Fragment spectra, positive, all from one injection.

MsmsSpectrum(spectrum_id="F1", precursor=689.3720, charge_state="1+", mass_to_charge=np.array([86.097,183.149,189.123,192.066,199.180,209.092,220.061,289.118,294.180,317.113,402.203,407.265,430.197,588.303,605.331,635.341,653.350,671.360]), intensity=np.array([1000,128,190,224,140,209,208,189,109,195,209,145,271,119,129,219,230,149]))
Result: Neutral losses: H2O to 671.360, 2 H2O to 653.350, 3 H2O to 635.341. By mass alone: 86.097 C5H12N+. Often a marker: 86.097 (leucine or isoleucine immonium); isomers are possible. No confident formula. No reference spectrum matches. Retention time: 124 s.

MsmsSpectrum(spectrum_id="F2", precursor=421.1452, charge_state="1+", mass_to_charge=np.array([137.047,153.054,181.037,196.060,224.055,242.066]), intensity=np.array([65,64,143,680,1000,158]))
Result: [M+NH4]+ of C16H21NO11; probably COc1ccc2c(c1OC)OC(OC1OC(CO)C(O)C(O)C1O)C(=O)N2O or a near isomer. Likely class: Organooxygen compounds. Retention time: 124 s.
Chance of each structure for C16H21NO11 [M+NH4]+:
COc1ccc2c(c1OC)OC(OC1OC(CO)C(O)C(O)C1O)C(=O)N2O 0.72
other 0.28

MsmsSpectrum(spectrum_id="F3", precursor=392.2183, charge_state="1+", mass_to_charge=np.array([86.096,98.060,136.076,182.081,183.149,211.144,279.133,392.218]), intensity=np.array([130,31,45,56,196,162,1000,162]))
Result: Tentatively Ile-Pro-Tyr, CCC(C)C(N)C(=O)N1CCCC1C(=O)NC(Cc1ccc(O)cc1)C(=O)O or a related isomer (C20H29N3O5, [M+H]+). Retention time: 124 s.
Chance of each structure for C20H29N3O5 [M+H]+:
Ile-Pro-Tyr, CCC(C)C(N)C(=O)N1CCCC1C(=O)NC(Cc1ccc(O)cc1)C(=O)O 0.19
Leu-Pro-Tyr, CC(C)CC(N)C(=O)N1CCCC1C(=O)NC(Cc1ccc(O)cc1)C(=O)O 0.18
other 0.63

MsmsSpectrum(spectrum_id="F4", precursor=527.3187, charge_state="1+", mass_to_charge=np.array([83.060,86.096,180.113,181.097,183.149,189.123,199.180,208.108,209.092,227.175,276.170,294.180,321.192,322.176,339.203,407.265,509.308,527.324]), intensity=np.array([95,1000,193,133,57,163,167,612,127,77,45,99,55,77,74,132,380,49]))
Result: Neutral losses: H2O to 509.308. Ion C24H43N6O7+, likely [M+H]+ of C24H42N6O7; structure open. Retention time: 125 s.

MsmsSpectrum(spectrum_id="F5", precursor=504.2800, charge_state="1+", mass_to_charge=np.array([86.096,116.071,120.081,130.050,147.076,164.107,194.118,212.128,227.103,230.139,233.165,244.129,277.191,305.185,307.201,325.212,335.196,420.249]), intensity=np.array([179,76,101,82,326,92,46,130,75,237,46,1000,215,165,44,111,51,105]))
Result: By mass alone: 147.076 C5H11N2O3+, 120.081 C8H10N+, 86.096 C5H12N+. Often a marker: 86.096 (leucine or isoleucine immonium); isomers are possible. No confident formula. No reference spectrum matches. Retention time: 127 s.

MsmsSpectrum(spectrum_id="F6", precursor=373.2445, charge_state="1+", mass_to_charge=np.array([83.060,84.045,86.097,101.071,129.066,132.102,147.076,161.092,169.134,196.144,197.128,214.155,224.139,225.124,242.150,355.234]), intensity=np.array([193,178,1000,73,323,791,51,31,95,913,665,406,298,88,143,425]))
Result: Neutral losses: H2O to 355.234. Tentatively Gln-Leu-Ile, CCC(C)C(NC(=O)C(CC(C)C)NC(=O)C(N)CCC(N)=O)C(=O)O or a related isomer (C17H32N4O5, [M+H]+). Retention time: 128 s.
Chance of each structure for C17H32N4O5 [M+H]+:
Gln-Ile-Leu, CCC(C)C(NC(=O)C(N)CCC(N)=O)C(=O)NC(CC(C)C)C(=O)O 0.08
Gln-Leu-Ile, CCC(C)C(NC(=O)C(CC(C)C)NC(=O)C(N)CCC(N)=O)C(=O)O 0.05
Gln-Leu-Leu, CC(C)CC(NC(=O)C(CC(C)C)NC(=O)C(N)CCC(N)=O)C(=O)O 0.05
other 0.82

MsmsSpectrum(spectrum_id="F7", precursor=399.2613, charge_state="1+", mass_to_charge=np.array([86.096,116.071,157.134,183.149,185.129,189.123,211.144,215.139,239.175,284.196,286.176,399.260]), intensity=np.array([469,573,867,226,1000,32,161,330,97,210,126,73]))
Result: Tentatively CCC(C)C(N)C(=O)NC(C)C(=O)NC(C(=O)N1CCCC1C(=O)O)C(C)C or a related isomer (C19H34N4O5, [M+H]+). Retention time: 129 s.

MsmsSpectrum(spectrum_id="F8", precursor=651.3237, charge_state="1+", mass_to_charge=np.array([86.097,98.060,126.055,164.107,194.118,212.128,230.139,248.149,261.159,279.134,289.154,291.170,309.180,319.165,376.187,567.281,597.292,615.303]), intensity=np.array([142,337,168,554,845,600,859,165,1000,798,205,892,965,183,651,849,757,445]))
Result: Neutral losses: 2 H2O to 615.303, 3 H2O to 597.292. Ion C31H47N4O11+, likely [M+H]+ of C31H46N4O11; structure open. Retention time: 130 s.

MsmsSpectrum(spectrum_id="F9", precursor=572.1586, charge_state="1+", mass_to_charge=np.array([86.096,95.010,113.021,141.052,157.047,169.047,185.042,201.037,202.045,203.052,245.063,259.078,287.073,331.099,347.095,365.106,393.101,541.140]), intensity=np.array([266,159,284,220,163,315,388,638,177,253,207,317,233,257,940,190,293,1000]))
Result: Best ion formula, uncertain: C22H31NNaO15+. Retention time: 132 s.

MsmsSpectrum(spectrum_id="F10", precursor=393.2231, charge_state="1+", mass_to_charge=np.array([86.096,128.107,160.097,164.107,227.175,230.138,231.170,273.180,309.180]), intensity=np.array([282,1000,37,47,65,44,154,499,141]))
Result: Neutral losses: C6H10O5 to 231.170. Ion C17H33N2O8+, likely [M+H]+ of C17H32N2O8; structure open. Likely class: Carboxylic acids and derivatives. Retention time: 132 s.

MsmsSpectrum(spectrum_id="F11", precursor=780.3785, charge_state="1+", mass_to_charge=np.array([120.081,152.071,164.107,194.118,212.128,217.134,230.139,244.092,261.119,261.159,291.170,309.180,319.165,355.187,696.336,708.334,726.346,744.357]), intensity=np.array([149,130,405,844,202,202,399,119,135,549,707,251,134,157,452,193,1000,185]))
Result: Neutral losses: 2 H2O to 744.357, 3 H2O to 726.346. By mass alone: 152.071 C8H10NO2+, 120.081 C8H10N+. No confident formula. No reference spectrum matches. Retention time: 133 s.

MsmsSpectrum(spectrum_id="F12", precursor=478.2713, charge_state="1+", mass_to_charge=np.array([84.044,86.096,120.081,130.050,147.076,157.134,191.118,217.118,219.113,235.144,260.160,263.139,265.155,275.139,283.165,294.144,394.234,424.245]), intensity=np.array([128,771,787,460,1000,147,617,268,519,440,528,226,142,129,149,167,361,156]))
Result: By mass alone: 147.076 C5H11N2O3+, 120.081 C8H10N+, 86.096 C5H12N+. Often a marker: 120.081 (phenylalanine immonium), 86.096 (leucine or isoleucine immonium); isomers are possible. No confident formula. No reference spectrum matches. Retention time: 133 s.

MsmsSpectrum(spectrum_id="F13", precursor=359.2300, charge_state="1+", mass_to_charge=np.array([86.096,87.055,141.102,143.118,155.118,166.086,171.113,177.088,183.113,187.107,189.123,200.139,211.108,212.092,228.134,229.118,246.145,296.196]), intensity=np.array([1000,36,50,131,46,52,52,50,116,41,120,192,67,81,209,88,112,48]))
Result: Tentatively Leu-Asn-Ile, CCC(C)C(NC(=O)C(CC(N)=O)NC(=O)C(N)CC(C)C)C(=O)O or a related isomer (C16H30N4O5, [M+H]+). Retention time: 133 s.
Chance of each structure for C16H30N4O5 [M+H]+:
Leu-Asn-Ile, CCC(C)C(NC(=O)C(CC(N)=O)NC(=O)C(N)CC(C)C)C(=O)O 0.17
Ile-Asn-Ile, CCC(C)C(N)C(=O)NC(CC(N)=O)C(=O)NC(C(=O)O)C(C)CC 0.12
Ile-Asn-Leu, CCC(C)C(N)C(=O)NC(CC(N)=O)C(=O)NC(CC(C)C)C(=O)O 0.07
Leu-Asn-Leu, CC(C)CC(N)C(=O)NC(CC(N)=O)C(=O)NC(CC(C)C)C(=O)O 0.06
other 0.58

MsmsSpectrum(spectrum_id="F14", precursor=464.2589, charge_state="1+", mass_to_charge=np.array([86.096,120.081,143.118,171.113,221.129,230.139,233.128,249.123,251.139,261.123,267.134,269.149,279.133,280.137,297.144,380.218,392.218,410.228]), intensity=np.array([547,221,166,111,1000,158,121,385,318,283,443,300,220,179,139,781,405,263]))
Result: Neutral losses: 3 H2O to 410.228. By mass alone: 120.081 C8H10N+, 86.096 C5H12N+. Often a marker: 120.081 (phenylalanine immonium), 86.096 (leucine or isoleucine immonium); isomers are possible. No confident formula. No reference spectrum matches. Retention time: 133 s.

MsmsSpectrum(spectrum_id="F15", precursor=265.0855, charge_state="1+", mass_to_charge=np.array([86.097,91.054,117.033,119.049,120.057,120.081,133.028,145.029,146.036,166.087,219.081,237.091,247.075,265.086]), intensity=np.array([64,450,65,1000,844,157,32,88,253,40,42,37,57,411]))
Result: By mass alone: 91.054 C7H7+. Often a marker: 91.054 (benzyl or tropylium); isomers are possible. Ranked ion formulas (unconfirmed): C17H13O3+, score 0.69; C9H17N2O5S+, score 0.24. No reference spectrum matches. Retention time: 134 s.

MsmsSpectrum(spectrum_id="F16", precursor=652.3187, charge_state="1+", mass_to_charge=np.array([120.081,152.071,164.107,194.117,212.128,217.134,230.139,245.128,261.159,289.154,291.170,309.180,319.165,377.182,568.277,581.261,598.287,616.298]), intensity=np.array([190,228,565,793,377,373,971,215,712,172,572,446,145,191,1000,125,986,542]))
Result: Neutral losses: 2 H2O to 616.298, 3 H2O to 598.287. Ion C30H46N5O11+, likely [M+H]+ of C30H45N5O11; structure open. Retention time: 135 s.

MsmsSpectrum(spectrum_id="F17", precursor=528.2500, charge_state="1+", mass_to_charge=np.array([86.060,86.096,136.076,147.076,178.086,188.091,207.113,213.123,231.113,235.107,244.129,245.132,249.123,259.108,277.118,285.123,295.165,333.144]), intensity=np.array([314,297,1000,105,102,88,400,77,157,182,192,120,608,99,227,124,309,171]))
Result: Best ion formula, uncertain: C29H35N3NaO5+. This ion alone may not settle the call. Retention time: 136 s.

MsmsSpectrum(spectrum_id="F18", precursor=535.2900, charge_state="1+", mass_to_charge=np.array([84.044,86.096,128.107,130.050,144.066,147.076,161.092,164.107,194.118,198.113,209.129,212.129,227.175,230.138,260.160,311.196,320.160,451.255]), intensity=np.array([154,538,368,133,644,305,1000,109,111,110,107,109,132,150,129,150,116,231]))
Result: By mass alone: 161.092 C6H13N2O3+, 144.066 C6H10NO3+, 86.096 C5H12N+. Often a marker: 86.096 (leucine or isoleucine immonium); isomers are possible. No confident formula. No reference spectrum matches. Retention time: 136 s.

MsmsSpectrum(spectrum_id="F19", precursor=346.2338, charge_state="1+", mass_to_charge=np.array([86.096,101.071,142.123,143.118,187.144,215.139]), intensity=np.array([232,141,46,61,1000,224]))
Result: Tentatively Thr-Ile-Leu, CCC(C)C(NC(=O)C(N)C(C)O)C(=O)NC(CC(C)C)C(=O)O or a related isomer (C16H31N3O5, [M+H]+). Likely class: Polypeptides. Retention time: 137 s.
Chance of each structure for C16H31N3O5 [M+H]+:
Thr-Ile-Leu, CCC(C)C(NC(=O)C(N)C(C)O)C(=O)NC(CC(C)C)C(=O)O 0.09
Thr-Ile-Ile, CCC(C)C(NC(=O)C(NC(=O)C(N)C(C)O)C(C)CC)C(=O)O 0.05
Thr-Leu-Leu, CC(C)CC(NC(=O)C(CC(C)C)NC(=O)C(N)C(C)O)C(=O)O 0.05
Thr-Leu-Ile, CCC(C)C(NC(=O)C(CC(C)C)NC(=O)C(N)C(C)O)C(=O)O 0.04
other 0.77

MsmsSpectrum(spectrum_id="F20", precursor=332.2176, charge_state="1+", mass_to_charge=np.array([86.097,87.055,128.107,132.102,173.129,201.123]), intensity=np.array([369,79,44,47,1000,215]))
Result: Tentatively Ser-Ile-Leu, CCC(C)C(NC(=O)C(N)CO)C(=O)NC(CC(C)C)C(=O)O or a related isomer (C15H29N3O5, [M+H]+). Likely class: Carboxylic acids and derivatives. Retention time: 140 s.
Chance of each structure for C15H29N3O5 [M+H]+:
Ser-Ile-Ile, CCC(C)C(NC(=O)C(NC(=O)C(N)CO)C(C)CC)C(=O)O 0.16
Ser-Ile-Leu, CCC(C)C(NC(=O)C(N)CO)C(=O)NC(CC(C)C)C(=O)O 0.10
Ser-Leu-Leu, CC(C)CC(NC(=O)C(CC(C)C)NC(=O)C(N)CO)C(=O)O 0.04
Ser-Leu-Ile, CCC(C)C(NC(=O)C(CC(C)C)NC(=O)C(N)CO)C(=O)O 0.04
other 0.66

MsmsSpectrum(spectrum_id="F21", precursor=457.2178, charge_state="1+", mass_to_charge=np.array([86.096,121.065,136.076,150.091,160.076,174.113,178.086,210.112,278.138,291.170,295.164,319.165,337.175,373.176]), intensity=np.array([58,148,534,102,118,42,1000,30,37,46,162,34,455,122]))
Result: Neutral losses: C6H10O5 to 295.164. Ion C21H33N2O9+, likely [M+H]+ of C21H32N2O9; structure open. Retention time: 140 s.

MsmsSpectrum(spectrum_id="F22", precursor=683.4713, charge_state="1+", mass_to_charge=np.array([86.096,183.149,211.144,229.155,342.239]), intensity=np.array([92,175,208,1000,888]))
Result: Best ion formula, uncertain: C34H63N6O8+. Retention time: 142 s.

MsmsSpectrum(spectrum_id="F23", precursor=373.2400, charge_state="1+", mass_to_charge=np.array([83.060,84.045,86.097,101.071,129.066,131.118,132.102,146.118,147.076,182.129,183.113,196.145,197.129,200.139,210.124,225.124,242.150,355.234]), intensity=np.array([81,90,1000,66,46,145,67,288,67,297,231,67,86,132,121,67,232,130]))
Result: By mass alone: 86.097 C5H12N+, 84.045 C4H6NO+, 83.060 C4H7N2+. Often a marker: 86.097 (leucine or isoleucine immonium); isomers are possible. No confident formula. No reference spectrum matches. Retention time: 142 s.

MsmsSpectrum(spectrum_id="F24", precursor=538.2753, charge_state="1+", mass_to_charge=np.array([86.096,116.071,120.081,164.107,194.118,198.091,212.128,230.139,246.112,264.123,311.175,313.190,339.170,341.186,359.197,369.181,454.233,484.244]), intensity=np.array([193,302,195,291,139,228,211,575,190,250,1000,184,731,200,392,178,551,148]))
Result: Neutral losses: 3 H2O to 484.244. Ion C26H40N3O9+, likely [M+H]+ of C26H39N3O9; structure open. Retention time: 143 s.
Chance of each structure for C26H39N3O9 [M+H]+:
CC(C)CC(NCC(=O)C(O)C(O)C(O)CO)C(=O)NC(Cc1ccccc1)C(=O)N1CCCC1C(=O)O (in silico) 0.10
other 0.90

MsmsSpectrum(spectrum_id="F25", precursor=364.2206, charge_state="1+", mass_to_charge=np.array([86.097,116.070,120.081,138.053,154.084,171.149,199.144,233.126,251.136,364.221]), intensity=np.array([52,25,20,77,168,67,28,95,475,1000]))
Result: Tentatively diprotin A, CCC(C)C(N)C(=O)N1CCCC1C(=O)NC(C(=O)O)C(C)CC or a related isomer (C17H31N3O4, [M+Na]+). Retention time: 143 s.
Chance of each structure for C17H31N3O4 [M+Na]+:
diprotin A, CCC(C)C(N)C(=O)N1CCCC1C(=O)NC(C(=O)O)C(C)CC 0.19
other 0.81

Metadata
Sample origin: Zea mays
Instrument: Q-Exactive
Preparation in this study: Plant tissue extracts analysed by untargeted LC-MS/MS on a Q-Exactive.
Sample metadata: material: seed; treatment: uninoculated control; time: time point T1
Project: Corn Time Laps II
